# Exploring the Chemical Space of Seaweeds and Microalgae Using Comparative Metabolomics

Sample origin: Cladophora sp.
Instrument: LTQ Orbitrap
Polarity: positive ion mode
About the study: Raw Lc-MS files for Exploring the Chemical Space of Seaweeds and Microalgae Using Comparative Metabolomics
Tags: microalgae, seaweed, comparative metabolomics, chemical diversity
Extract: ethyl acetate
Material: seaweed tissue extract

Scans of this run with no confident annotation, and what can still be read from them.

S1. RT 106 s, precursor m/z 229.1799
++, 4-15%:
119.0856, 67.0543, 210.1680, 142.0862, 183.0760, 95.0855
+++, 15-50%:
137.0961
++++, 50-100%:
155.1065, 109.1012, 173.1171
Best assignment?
Precursor loses C4H8 to 173.1171. Likely formula C13H24O3 ([M+H]+, ion C13H25O3+). Estimated probability 0.73.

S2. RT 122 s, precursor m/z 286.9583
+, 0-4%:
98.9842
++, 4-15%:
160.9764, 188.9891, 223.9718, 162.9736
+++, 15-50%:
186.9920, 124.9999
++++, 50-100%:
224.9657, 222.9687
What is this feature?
Composition C6H13Cl3O4P+; not identified further. The selected precursor is its M+2 isotope peak.

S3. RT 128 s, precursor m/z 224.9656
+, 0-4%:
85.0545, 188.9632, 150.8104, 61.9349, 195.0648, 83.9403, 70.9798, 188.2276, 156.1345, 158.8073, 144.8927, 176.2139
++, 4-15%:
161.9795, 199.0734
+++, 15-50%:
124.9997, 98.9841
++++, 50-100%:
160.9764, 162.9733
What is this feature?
Likely inorganic or metal-containing ion. Estimated probability 0.80.

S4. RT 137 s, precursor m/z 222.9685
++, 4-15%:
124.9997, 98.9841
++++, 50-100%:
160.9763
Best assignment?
Ion formula probably C4H10Cl2O4P+. Class: Organic phosphoric acids and derivatives. Possibly formed in the source. Estimated probability 0.71.

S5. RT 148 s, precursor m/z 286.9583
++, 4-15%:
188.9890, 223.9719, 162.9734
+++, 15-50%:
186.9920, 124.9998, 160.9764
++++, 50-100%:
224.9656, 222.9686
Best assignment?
Ion formula probably C6H13Cl3O4P+. The selected precursor is its M+2 isotope peak. Estimated probability 0.84.

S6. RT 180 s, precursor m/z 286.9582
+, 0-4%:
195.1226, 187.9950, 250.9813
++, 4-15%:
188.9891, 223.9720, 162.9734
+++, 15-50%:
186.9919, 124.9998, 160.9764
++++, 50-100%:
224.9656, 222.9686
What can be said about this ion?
Ion formula probably C6H13Cl3O4P+. The selected precursor is its M+2 isotope peak. Estimated probability 0.88.

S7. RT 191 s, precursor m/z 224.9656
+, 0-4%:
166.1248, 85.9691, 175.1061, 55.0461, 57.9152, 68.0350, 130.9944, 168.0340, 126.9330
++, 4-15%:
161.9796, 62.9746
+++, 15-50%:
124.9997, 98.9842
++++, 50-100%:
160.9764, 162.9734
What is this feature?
Likely inorganic or metal-containing ion. Estimated probability 0.80.

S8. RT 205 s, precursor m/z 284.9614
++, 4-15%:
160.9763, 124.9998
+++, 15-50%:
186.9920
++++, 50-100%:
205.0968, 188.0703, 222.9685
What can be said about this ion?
Composition C6H13Cl3O4P+; not identified further. Much of the strong signal is not assigned to this ion.
